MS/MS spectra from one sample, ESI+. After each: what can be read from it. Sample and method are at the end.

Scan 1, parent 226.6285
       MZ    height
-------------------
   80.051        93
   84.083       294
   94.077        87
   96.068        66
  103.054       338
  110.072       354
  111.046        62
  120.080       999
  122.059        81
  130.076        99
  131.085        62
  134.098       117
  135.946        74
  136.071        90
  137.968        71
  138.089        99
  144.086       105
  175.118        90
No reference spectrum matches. No confident formula. RT = 1.3 min

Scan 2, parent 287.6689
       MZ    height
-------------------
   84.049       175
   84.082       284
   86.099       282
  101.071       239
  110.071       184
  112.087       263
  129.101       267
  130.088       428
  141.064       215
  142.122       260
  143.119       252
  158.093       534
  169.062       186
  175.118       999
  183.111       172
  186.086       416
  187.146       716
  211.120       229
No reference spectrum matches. No confident formula. RT = 1.4 min

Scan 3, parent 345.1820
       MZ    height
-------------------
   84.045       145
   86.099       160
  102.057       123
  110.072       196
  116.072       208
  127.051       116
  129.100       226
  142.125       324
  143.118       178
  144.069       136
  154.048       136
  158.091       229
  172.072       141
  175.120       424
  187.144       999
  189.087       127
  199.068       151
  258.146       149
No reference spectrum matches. No confident formula. By mass alone: 143.118 C7H15N2O+, 116.072 C5H10NO2+, 84.045 C4H6NO+. RT = 2.1 min

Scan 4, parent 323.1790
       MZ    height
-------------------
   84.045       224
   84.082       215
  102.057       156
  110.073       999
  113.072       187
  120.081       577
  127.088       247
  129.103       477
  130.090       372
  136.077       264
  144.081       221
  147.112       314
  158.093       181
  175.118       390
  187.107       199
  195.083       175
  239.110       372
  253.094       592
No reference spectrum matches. No confident formula. By mass alone: 144.081 C10H10N+, 129.103 C6H13N2O+, 113.072 C5H9N2O+, 84.082 C5H10N+, 84.045 C4H6NO+. RT = 2.6 min

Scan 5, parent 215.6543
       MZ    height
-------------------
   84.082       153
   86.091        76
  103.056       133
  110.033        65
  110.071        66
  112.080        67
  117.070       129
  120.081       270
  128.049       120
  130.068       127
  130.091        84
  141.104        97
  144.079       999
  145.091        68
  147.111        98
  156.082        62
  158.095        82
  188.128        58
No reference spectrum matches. No confident formula. RT = 2.9 min

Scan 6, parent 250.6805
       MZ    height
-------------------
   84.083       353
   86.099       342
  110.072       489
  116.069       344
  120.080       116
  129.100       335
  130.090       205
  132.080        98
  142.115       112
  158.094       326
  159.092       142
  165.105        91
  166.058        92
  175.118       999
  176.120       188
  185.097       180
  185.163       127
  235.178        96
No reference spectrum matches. No confident formula. RT = 2.9 min

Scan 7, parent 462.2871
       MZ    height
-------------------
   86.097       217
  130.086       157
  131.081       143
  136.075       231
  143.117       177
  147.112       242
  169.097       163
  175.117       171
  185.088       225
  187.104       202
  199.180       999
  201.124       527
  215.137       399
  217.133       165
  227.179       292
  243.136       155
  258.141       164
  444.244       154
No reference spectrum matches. No confident formula. By mass alone: 86.097 C5H12N+. RT = 2.9 min

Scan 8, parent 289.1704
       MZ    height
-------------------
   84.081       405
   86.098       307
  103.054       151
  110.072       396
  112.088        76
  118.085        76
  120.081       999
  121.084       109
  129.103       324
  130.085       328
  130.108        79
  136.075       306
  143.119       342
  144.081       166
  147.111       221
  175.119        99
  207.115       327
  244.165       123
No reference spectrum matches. No confident formula. By mass alone: 147.111 C6H15N2O2+, 144.081 C10H10N+, 129.103 C6H13N2O+, 103.054 C8H7+, 84.081 C5H10N+. RT = 3.0 min

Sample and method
Organism: Mus musculus
Mass spectrometer: maXis
Preparation in this study: Frozen tissue extracted with methanol-water (7:3), sulfadimethoxine internal standard; reverse phase C18 LC, ESI positive, maXis Impact HD QTOF.
Sample metadata: health: healthy; method: C18 reverse phase, ESI positive, maXis Impact HD; treatment: gavage of Taurocholic acid; material: caecum; extract: methanol-water (7:3); background: antibiotic treated (ampicillin, vancomycin, neomycin, metronidazole)
Dataset: Antibiotic Mice All Tissue
